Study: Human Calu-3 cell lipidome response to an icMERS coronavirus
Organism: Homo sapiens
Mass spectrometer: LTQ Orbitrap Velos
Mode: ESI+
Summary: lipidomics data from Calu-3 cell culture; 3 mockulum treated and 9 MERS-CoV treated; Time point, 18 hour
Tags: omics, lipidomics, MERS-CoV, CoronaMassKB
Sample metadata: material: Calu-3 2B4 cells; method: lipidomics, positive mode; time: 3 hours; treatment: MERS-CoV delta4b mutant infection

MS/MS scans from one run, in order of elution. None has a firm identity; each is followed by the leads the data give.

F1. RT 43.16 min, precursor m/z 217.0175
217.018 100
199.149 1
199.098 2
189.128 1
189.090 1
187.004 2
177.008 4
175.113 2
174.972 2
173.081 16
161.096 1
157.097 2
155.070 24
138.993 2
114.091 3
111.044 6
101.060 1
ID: By mass alone: 111.044 C6H7O2+.

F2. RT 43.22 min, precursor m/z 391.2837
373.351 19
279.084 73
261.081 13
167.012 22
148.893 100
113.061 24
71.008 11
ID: Best ion formula, uncertain: C24H39O4+. This scan alone may not settle the call. Much of the strong signal is not assigned to this ion.

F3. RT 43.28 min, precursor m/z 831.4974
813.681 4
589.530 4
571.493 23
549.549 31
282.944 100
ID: Ion formula C41H77NaO13P+; adduct and structure open. This scan alone may not settle the call.

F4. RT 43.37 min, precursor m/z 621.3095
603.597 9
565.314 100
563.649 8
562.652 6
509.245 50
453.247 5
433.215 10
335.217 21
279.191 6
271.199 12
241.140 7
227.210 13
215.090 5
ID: Ion formula C33H51O7P2+; adduct and structure open. This scan alone may not settle the call. Much of the strong signal is not assigned to this ion.

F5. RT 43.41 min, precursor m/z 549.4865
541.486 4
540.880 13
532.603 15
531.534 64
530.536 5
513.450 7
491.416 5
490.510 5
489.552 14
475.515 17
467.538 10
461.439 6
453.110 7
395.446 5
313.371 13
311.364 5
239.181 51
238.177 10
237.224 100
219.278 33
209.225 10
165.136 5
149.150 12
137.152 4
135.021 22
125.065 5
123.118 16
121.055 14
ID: Ion formula C35H65O4+; adduct and structure open. This scan alone may not settle the call. Much of the strong signal is not assigned to this ion.

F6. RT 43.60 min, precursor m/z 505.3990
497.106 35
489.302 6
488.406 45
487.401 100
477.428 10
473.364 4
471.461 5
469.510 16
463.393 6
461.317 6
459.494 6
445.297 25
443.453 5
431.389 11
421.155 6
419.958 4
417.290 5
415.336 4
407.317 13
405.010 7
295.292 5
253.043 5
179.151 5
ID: Best ion formula, uncertain: C30H53N2O4+. This scan alone may not settle the call.

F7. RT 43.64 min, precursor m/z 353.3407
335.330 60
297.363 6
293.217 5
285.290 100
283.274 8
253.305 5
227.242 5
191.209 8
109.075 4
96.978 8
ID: Best ion formula, uncertain: C23H45O2+. This scan alone may not settle the call. Much of the strong signal is not assigned to this ion.

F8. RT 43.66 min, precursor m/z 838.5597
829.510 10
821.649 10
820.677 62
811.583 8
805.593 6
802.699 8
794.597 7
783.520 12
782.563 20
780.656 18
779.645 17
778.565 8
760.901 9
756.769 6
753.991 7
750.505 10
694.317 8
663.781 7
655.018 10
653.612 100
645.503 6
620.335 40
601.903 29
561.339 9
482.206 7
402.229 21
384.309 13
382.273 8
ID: Best ion formula, uncertain: C46H81NO10P+. This scan alone may not settle the call.
